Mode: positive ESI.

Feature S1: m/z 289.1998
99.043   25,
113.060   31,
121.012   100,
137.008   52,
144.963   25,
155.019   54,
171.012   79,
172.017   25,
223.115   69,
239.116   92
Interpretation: Tentative composition C15H29O5+. This scan alone may not settle the call. Some main peaks are unassigned, so the spectrum may be mixed. Elutes at 305 s.

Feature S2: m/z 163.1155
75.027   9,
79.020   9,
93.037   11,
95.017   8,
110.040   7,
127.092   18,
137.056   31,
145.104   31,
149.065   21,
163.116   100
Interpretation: Tentative composition C8H19OS+. This spectrum alone may not be enough to confirm it. Elutes at 310 s.

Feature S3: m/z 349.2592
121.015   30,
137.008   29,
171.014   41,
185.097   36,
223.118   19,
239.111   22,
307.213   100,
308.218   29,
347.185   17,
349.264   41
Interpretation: Neutral losses: C3H6 to 307.213. Elutes at 310 s.

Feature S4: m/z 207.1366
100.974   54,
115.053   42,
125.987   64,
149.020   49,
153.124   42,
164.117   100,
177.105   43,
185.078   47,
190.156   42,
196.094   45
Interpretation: Small ions: 164.117 C9H14N3+. Elutes at 310 s.

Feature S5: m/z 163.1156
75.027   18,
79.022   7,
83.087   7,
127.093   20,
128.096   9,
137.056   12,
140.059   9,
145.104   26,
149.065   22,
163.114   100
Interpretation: Neutral losses: H2O to 145.104, 2 H2O to 127.093. Elutes at 311 s.

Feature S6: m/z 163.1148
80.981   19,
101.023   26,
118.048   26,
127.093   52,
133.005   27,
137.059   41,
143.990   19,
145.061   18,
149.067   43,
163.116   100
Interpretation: Neutral losses: 2 H2O to 127.093. Elutes at 313 s.

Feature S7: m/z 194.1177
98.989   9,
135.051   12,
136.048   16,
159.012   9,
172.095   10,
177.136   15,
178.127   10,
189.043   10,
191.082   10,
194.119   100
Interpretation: Tentative composition C11H16NO2+. This scan alone may not settle the call. Elutes at 314 s.

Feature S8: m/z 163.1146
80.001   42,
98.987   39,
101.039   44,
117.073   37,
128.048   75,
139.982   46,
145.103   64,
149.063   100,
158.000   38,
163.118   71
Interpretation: Neutral losses: H2O to 145.103, C2H6O to 117.073. Elutes at 317 s.

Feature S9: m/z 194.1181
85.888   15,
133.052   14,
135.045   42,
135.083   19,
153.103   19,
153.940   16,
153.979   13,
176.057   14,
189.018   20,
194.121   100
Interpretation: Neutral losses: C3H9N to 135.045. Elutes at 317 s.

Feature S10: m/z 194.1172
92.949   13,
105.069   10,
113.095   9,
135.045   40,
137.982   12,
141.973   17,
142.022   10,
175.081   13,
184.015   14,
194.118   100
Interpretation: Tentative composition C11H16NO2+. Elutes at 317 s.

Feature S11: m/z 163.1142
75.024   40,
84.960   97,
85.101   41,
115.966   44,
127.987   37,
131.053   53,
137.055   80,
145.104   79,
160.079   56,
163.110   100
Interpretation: Neutral losses: H2O to 145.104. Small ions: 85.101 C6H13+. Elutes at 318 s.

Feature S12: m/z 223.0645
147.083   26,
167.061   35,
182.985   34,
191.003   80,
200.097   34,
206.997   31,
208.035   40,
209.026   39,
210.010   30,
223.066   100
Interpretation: Not annotated. Elutes at 320 s.

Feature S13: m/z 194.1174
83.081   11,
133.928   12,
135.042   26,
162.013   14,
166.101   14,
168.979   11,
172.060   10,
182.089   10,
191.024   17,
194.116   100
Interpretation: Tentative composition C11H16NO2+. Elutes at 322 s.

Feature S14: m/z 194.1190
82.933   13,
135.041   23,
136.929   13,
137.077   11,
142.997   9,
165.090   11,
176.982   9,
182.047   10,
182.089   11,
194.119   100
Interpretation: Reads as inorganic or metal-containing ion. This scan alone may not settle the call. Elutes at 333 s.

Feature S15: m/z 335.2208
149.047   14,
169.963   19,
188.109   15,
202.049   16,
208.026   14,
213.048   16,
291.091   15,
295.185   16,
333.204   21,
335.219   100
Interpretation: No confident match or formula. Elutes at 338 s.

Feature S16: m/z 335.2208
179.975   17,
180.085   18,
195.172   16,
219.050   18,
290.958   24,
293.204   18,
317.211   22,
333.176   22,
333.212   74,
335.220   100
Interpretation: Tentative composition C20H31O4+. This scan alone may not settle the call. Some main peaks are unassigned, so the spectrum may be mixed. Elutes at 342 s.

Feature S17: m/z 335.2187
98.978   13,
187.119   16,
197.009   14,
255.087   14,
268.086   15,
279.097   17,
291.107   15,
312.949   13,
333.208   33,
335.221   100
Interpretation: Tentative composition C18H32NaO4+. This scan alone may not settle the call. Some main peaks are unassigned, so the spectrum may be mixed. Elutes at 343 s.

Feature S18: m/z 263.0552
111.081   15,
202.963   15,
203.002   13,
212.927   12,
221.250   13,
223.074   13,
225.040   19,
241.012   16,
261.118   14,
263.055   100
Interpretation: Unknown. Elutes at 344 s.

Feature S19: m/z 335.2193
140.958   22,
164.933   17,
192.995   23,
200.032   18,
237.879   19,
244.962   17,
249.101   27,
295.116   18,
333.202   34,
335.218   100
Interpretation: Tentative composition C18H32NaO4+. This scan alone may not settle the call. Some main peaks are unassigned, so the spectrum may be mixed. Elutes at 344 s.

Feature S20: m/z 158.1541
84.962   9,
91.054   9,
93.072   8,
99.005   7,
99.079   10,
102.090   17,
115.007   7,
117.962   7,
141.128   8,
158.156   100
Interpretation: Neutral losses: NH3 to 141.128, C3H9N to 99.079. Elutes at 345 s.

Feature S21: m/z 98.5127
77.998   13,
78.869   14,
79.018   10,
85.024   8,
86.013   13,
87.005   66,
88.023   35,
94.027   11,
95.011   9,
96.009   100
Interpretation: Not annotated. Elutes at 346 s.

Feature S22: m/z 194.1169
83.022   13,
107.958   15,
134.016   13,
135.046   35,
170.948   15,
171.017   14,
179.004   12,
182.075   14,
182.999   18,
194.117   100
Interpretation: Tentative composition C11H16NO2+. This scan alone may not settle the call. Some main peaks are unassigned, so the spectrum may be mixed. Elutes at 350 s.

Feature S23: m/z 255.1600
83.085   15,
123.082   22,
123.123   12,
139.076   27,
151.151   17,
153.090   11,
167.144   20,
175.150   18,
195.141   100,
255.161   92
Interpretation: Small ions: 167.144 C11H19O+, 83.085 C6H11+. Elutes at 353 s.

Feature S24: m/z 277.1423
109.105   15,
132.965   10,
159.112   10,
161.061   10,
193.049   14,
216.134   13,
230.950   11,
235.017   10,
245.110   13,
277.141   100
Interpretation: Tentative composition C14H22NaO4+. This ion alone may not settle the call. Elutes at 354 s.

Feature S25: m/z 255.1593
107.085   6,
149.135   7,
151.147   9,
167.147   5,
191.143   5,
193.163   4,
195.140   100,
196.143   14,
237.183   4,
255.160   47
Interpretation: Composition C14H23O4+; not identified further. This scan alone may not settle the call. Elutes at 355 s.

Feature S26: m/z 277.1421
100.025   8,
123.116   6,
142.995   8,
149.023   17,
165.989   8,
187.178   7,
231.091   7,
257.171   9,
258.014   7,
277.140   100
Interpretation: Tentative composition C14H22NaO4+. This ion alone may not settle the call. Elutes at 355 s.

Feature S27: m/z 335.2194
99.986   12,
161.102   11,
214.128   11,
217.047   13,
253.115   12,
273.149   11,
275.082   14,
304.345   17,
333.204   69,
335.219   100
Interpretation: Tentative composition C18H32NaO4+. Elutes at 355 s.

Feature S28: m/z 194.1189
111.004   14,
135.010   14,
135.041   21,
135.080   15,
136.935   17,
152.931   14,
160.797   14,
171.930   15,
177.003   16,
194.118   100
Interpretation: Reads as inorganic or metal-containing ion. This scan alone may not settle the call. Elutes at 356 s.

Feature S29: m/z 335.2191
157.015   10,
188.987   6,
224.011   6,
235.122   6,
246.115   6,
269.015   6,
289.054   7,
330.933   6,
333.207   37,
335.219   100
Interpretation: No annotation. Elutes at 357 s.

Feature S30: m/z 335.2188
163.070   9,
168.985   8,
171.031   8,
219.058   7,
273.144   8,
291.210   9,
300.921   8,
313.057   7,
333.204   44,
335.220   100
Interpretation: Tentative composition C18H32NaO4+. Elutes at 364 s.

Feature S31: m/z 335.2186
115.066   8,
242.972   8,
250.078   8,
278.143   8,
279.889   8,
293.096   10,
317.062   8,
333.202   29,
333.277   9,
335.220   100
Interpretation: Tentative composition C18H32NaO4+. This scan alone may not settle the call. Elutes at 364 s.

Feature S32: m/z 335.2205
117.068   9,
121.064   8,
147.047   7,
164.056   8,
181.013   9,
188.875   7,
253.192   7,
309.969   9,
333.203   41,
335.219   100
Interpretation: Unassigned. Elutes at 365 s.

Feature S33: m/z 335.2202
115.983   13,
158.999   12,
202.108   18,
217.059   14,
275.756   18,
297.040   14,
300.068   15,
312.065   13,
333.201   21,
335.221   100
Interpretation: Tentative composition C20H31O4+. This scan alone may not settle the call. Some main peaks are unassigned, so the spectrum may be mixed. Elutes at 367 s.

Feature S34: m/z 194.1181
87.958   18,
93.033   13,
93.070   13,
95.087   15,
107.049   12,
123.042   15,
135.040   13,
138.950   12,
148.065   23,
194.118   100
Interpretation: Composition C11H16NO2+; not identified further. This scan alone may not settle the call. Elutes at 369 s.

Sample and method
Acquired on: maXis 4G
Run type: blank
Study: Nobel twin study blood plasma
Accession: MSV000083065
